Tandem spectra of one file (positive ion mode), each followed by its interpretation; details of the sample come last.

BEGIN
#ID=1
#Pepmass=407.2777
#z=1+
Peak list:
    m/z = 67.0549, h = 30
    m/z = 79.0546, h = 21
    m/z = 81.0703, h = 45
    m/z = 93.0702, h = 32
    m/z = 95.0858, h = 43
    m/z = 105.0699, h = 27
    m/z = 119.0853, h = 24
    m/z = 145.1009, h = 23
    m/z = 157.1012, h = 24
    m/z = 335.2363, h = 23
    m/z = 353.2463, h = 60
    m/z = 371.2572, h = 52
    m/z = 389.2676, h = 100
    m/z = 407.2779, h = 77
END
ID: Ion C24H39O5+, likely [M+H]+ of C24H38O5; structure open. tR 437 s.
Fragment ions: m/z 67.0549 C5H7+; m/z 79.0546 C6H7+; m/z 81.0703 C6H9+; m/z 93.0702 C7H9+; m/z 95.0858 C7H11+; m/z 105.0699 C8H9+; m/z 119.0853 C9H11+; m/z 145.1009 C11H13+; m/z 157.1012 C12H13+; m/z 335.2363 C24H31O+ (H8O4 lost); m/z 353.2463 C24H33O2+ (3 H2O lost); m/z 371.2572 C24H35O3+ (2 H2O lost); m/z 389.2676 C24H37O4+ (H2O lost); m/z 407.2779 C24H39O5+ (precursor)
Possible structures for C24H38O5 [M+H]+ (probability): CC(CCC(=O)O)C1CCC2C3C(=O)C(O)C4CC(O)CCC4(C)C3CCC12C (5%); 3alpha,12beta-Dihydroxy-11-oxo-5beta-cholan-24-oic Acid, CC(CCC(=O)O)C1CCC2C3CCC4CC(O)CCC4(C)C3C(=O)C(O)C12C (4%); CC(CCC(=O)O)C1CCC2C3C(=O)CC4CC(O)CCC4(C)C3C(O)CC12C (3%); CC12CCC(O)CC1C(=O)CC1C2CCC2(C)C(C(CO)CCC(=O)O)CCC12 (in silico) (3%); something else (85%)

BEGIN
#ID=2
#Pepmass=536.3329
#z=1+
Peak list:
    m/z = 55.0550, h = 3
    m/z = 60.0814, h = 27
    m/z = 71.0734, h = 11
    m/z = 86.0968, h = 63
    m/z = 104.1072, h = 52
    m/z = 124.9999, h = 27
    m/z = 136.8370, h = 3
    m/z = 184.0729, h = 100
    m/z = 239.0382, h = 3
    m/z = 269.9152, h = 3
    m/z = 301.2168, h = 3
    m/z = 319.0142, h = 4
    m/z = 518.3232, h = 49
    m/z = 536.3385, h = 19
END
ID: Tentatively the lipid LPC 18:2;O (C26H50NO8P, [M+H]+). tR 437 s.
Fragment ions: m/z 60.0814 C3H10N+; m/z 86.0968 C5H12N+; m/z 104.1072 C5H14NO+; m/z 124.9999 C2H6O4P+; m/z 184.0729 C5H15NO4P+; m/z 518.3232 C26H49NO7P+ (H2O lost); m/z 536.3385 C26H51NO8P+ (precursor)

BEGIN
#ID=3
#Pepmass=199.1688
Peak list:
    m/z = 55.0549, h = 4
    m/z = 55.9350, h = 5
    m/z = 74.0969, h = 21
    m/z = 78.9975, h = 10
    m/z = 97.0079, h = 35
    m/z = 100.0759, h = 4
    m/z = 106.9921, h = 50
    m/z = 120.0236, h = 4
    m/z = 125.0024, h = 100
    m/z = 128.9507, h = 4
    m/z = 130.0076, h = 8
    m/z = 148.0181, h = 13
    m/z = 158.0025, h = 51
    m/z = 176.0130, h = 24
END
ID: Ion formula probably C12H23O2+. This spectrum alone may not be enough to confirm it. Much of the strong signal is not assigned to this ion. tR 443 s.

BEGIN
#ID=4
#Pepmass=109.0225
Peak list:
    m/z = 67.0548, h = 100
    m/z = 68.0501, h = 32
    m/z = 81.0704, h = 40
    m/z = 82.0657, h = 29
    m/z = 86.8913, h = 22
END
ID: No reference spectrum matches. Formula: undetermined. tR 444 s.

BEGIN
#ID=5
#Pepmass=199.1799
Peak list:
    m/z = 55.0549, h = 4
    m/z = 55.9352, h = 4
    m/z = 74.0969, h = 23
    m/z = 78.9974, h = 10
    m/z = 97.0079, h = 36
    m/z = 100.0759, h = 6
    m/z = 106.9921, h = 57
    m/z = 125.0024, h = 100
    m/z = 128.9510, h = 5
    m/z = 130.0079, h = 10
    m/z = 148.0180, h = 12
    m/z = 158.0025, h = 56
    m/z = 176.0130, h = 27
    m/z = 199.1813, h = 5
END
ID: Ion formula probably C11H23N2O+. Much of the strong signal is not assigned to this ion. tR 444 s.

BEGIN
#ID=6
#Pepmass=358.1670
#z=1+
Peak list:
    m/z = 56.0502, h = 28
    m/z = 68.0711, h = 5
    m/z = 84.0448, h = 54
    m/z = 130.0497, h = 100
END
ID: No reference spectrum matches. Ranked ion formulas (unconfirmed): C17H28NO5S+ (80% of fragment height). Under C17H28NO5S+: peaks explained: 130.0497 C5H8NO3+, 84.0448 C4H6NO+, 56.0502 C3H6N+. tR 446 s.

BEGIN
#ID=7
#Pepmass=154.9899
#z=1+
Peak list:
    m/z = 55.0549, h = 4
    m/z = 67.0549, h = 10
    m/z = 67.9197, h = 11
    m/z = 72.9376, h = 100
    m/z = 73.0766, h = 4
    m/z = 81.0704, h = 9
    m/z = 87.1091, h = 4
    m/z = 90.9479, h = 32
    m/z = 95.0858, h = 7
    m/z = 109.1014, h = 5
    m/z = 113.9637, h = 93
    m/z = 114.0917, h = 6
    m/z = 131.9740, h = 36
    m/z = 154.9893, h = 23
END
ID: Likely inorganic or metal-containing ion. tR 447 s.

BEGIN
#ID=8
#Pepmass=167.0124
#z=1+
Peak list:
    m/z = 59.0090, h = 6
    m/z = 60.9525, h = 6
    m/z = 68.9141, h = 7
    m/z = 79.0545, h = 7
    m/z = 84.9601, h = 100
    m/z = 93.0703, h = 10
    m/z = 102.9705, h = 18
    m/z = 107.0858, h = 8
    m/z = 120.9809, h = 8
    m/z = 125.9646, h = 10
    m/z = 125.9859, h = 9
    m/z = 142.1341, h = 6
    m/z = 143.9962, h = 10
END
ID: Likely inorganic or metal-containing ion. tR 448 s.

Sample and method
Organism: Mus musculus domesticus
Acquired on: Q Exactive
Study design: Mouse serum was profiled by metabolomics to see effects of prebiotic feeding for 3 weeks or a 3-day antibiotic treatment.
Sample: material: serum
Dataset: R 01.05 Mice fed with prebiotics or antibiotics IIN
